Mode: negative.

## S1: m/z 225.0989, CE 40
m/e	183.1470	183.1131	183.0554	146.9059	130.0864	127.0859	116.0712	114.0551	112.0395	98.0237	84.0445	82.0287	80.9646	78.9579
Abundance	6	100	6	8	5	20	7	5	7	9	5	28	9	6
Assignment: Fragments with one fitting formula: 116.0712 C5H10NO2-, 112.0395 C5H6NO2-, 98.0237 C4H4NO2-. RT 4.7 min.

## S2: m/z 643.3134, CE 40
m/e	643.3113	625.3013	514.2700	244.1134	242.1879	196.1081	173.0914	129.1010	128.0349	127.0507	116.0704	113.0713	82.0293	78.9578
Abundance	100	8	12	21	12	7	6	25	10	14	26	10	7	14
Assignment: Tentative composition C28H47N6O9S-. Confidence 0.65. RT 4.7 min.
Ranked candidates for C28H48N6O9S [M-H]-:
- CCC(C)C(NC(=O)C(CCSC)NC(=O)C1CCCN1C(=O)C(N)CCC(=O)O)C(=O)NCC(=O)NC(C(=O)O)C(C)C, p=0.20
- something else, p=0.80
Peak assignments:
- 82.0293: C4H4NO-
- 113.0713: C5H9N2O-
- 116.0704: C5H10NO2-
- 127.0507: C5H7N2O2-
- 128.0349: C5H6NO3-
- 173.0914: C7H13N2O3-
- 196.1081: C9H14N3O2-
- 242.1879: C17H24N-
- 625.3013: C28H45N6O8S-
- 643.3113: precursor

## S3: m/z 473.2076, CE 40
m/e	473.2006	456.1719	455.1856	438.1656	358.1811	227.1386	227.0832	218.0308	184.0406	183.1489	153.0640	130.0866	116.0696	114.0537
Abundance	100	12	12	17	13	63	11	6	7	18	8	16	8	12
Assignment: Likely magnesium adduct ion: MgC18H33N4O9-. Confidence 0.51. RT 4.7 min.

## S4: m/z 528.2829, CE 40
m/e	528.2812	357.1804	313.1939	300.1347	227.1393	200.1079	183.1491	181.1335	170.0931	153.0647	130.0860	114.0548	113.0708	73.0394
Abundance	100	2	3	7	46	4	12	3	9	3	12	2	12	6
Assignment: Tentatively CCC(C)C(NC(=O)C1CCCN1C(=O)C(Cc1ccccc1)NC(=O)C1CCCN1C(=O)CN)C(=O)O or a related isomer (C27H39N5O6, [M-H]-). Likely class: Polypeptides. Confidence 0.52. RT 4.8 min.
Ranked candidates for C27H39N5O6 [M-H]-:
- CC(C)CC(NC(=O)C1CCCN1C(=O)C(Cc1ccccc1)NC(=O)C1CCCN1C(=O)CN)C(=O)O, p=0.16
- CCC(C)C(NC(=O)C1CCCN1C(=O)C(Cc1ccccc1)NC(=O)C1CCCN1C(=O)CN)C(=O)O, p=0.08
- something else, p=0.76
Peak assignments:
- 73.0394: C2H5N2O-
- 113.0708: C5H9N2O-
- 114.0548: C5H8NO2-
- 130.0860: C6H12NO2-
- 153.0647: C7H9N2O2-
- 181.1335: C10H17N2O-
- 183.1491: C10H19N2O-
- 200.1079: C13H14NO-
- 227.1393: C11H19N2O3-
- 313.1939: C24H25-
- 528.2812: precursor

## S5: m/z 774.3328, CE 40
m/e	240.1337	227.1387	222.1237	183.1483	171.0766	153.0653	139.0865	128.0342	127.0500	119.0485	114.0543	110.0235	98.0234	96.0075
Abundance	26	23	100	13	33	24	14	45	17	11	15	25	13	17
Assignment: Tentative composition C35H48N7O13-. Confidence 0.77. RT 4.7 min.
Peak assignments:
- 96.0075: C4H2NO2-
- 98.0234: C4H4NO2-
- 110.0235: C5H4NO2-
- 114.0543: C5H8NO2-
- 119.0485: C8H7O-
- 127.0500: C5H7N2O2-
- 128.0342: C5H6NO3-
- 139.0865: C7H11N2O-
- 153.0653: C7H9N2O2-
- 171.0766: C7H11N2O3-
- 183.1483: C10H19N2O-
- 222.1237: C11H16N3O2-
- 227.1387: C11H19N2O3-
- 240.1337: C11H18N3O3-

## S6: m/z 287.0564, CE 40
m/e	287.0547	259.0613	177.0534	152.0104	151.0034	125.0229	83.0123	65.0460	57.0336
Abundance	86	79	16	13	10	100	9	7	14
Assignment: Tentatively Dihydrokaempferol, O=C1c2c(O)cc(O)cc2OC(c2ccc(O)cc2)C1O or a related isomer (C15H12O6, [M-H]-). Confidence 0.58. RT 4.8 min.
Ranked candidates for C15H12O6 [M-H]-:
- Dihydrokaempferol, O=C1c2c(O)cc(O)cc2OC(c2ccc(O)cc2)C1O, p=0.12
- Maesopsin, O=C1c2c(O)cc(O)cc2OC1(O)Cc1ccc(O)cc1, p=0.05
- something else, p=0.83
Peak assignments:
- 57.0336: C3H5O-
- 83.0123: C4H3O2-
- 125.0229: C6H5O3-
- 287.0547: precursor

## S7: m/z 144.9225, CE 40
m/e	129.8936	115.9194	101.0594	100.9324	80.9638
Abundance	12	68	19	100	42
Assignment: Likely inorganic or metal-containing ion. Confidence 0.80. RT 4.8 min.

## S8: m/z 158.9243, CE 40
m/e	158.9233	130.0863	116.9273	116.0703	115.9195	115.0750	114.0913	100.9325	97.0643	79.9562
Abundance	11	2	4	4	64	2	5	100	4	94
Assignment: Likely inorganic or metal-containing ion. Confidence 0.80. The spectrum may be mixed. RT 4.8 min.

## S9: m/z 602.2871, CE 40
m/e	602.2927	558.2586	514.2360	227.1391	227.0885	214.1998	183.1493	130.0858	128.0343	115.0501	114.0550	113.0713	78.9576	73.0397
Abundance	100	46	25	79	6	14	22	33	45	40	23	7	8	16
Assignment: Fragments with one fitting formula: 128.0343 C5H6NO3-, 114.0550 C5H8NO2-, 113.0713 C5H9N2O-, 73.0397 C2H5N2O-. RT 4.8 min.

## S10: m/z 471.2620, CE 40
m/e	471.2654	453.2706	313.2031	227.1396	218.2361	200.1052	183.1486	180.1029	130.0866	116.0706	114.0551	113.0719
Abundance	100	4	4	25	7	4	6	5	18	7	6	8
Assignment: Candidate ion formulas, none certain: C23H40N2O6P-, score 0.11. Fragments with one fitting formula: 116.0706 C5H10NO2-, 114.0551 C5H8NO2-, 113.0719 C5H9N2O-. RT 4.7 min.

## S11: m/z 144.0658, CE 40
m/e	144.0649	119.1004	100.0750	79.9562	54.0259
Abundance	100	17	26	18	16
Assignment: Tentative composition C6H10NO3-. A better scan would help confirm this. The spectrum may be mixed. RT 4.8 min.

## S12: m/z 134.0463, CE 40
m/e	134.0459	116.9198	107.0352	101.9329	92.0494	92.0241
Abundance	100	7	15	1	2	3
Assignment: Composition C5H4N5-; not identified further. A better scan would help confirm this. Confidence 0.94. RT 4.8 min.
Peak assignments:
- 92.0241: C4H2N3-
- 107.0352: C4H3N4-
- 134.0459: precursor

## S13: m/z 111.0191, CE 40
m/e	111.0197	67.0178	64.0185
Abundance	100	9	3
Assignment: Composition C4H3N2O2-; not identified further. RT 4.8 min.

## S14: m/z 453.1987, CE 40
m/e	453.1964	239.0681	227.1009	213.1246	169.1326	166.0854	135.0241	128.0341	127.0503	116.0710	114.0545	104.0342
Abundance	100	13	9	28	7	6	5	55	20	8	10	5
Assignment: Likely magnesium adduct ion: MgC18H36NO8Cl-. Confidence 0.52. RT 4.8 min.

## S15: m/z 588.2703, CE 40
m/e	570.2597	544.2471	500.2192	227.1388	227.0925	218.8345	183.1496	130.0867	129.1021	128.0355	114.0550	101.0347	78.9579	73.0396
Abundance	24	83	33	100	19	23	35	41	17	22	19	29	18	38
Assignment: Fragments with one fitting formula: 114.0550 C5H8NO2-, 73.0396 C2H5N2O-. RT 4.8 min.

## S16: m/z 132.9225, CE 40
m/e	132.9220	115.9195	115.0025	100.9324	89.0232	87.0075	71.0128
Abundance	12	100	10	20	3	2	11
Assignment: No annotation. RT 4.8 min.

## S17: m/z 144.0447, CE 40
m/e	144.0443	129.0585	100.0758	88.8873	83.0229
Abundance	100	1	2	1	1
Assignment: Tentative composition C9H6NO-. A better scan would help confirm this. RT 4.8 min.

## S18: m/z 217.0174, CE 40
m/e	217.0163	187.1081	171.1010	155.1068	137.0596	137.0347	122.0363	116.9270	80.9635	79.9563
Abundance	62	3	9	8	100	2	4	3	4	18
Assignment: Ion C8H9O5S-, likely [M-H]- of C8H10O5S; structure open. Likely class: Organic sulfuric acids and derivatives. Confidence 0.85. RT 4.7 min.
Ranked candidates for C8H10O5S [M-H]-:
- 2-methoxy-4-methylphenol sulfate, COc1cc(C)ccc1OS(=O)(=O)O, p=0.26
- something else, p=0.74
Peak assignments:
- 80.9635: HO3S-
- 137.0596: C8H9O2-
- 217.0163: precursor

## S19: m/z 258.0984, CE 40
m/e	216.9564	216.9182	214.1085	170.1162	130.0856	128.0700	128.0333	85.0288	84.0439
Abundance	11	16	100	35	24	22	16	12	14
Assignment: Tentative composition C11H16NO6-. RT 4.8 min.

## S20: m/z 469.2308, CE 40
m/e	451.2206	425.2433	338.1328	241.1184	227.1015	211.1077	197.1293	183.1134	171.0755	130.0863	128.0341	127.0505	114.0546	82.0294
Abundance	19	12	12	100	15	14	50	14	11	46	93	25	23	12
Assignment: Candidate ion formulas, none certain: C26H33N2O6-, score 0.17. Fragments with one fitting formula: 128.0341 C5H6NO3-, 82.0294 C4H4NO-. RT 4.8 min.

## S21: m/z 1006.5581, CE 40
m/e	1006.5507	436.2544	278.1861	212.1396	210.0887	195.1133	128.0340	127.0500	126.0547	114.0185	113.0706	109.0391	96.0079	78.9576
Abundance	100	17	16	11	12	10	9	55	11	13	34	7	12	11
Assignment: Fragments with one fitting formula: 128.0340 C5H6NO3-, 114.0185 C4H4NO3-. RT 4.7 min.

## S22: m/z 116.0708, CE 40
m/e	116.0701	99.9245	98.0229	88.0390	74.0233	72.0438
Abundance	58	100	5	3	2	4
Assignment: Composition C5H10NO2-; not identified further. May be an in-source fragment. The spectrum may be mixed. RT 4.7 min.

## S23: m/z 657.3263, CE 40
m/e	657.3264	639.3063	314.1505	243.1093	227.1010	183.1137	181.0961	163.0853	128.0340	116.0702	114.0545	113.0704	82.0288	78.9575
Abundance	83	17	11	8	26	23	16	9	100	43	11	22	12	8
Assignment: Fragments with one fitting formula: 128.0340 C5H6NO3-, 116.0702 C5H10NO2-, 82.0288 C4H4NO-. RT 4.8 min.

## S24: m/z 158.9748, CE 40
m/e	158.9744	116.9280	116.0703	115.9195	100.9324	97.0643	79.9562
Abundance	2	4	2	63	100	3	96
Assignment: Likely inorganic or metal-containing ion. Confidence 0.80. The spectrum may be mixed. RT 4.7 min.

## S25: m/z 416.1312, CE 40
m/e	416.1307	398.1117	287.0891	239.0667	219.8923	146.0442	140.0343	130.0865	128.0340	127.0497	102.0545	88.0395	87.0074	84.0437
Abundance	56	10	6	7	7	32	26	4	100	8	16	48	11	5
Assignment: Ion C16H22N3O10-, likely [M-H]- of C16H23N3O10; structure open. Confidence 0.82. RT 4.7 min.
Peak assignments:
- 84.0437: C4H6NO-
- 87.0074: C3H3O3-
- 88.0395: C3H6NO2-
- 102.0545: C4H8NO2-
- 127.0497: C5H7N2O2-
- 128.0340: C5H6NO3-
- 130.0865: C6H12NO2-
- 140.0343: C6H6NO3-
- 146.0442: C5H8NO4-
- 239.0667: C10H11N2O5-
- 416.1307: precursor

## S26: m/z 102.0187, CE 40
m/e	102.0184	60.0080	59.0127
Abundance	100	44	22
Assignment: Tentative composition C3H4NO3-. Confidence 0.83. RT 4.7 min.
Peak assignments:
- 59.0127: C2H3O2-
- 60.0080: CH2NO2-
- 102.0184: precursor

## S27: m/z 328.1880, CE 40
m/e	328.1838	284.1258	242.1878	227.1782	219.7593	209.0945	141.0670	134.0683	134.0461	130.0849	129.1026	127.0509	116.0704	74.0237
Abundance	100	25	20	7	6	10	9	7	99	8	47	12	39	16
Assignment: Fragments with one fitting formula: 116.0704 C5H10NO2-, 74.0237 C2H4NO2-. Often a marker: 74.0237 (glycinate); isomers are possible. The spectrum may be mixed. RT 4.8 min.

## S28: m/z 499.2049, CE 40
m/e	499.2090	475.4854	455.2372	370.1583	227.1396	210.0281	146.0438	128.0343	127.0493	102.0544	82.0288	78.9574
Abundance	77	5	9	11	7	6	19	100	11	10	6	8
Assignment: Mass differences fit C5H7NO3 to 370.1583. Fragments with one fitting formula: 128.0343 C5H6NO3-, 102.0544 C4H8NO2-, 82.0288 C4H4NO-. RT 4.8 min.

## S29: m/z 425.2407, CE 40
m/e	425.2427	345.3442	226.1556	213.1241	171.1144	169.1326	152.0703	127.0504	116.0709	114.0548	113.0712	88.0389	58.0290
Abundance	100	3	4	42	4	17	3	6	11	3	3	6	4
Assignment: Candidate ion formulas, none certain: C20H33N4O6-, score 0.17. Fragments with one fitting formula: 116.0709 C5H10NO2-, 114.0548 C5H8NO2-, 113.0712 C5H9N2O-, 88.0389 C3H6NO2-, 58.0290 C2H4NO-. RT 4.8 min.
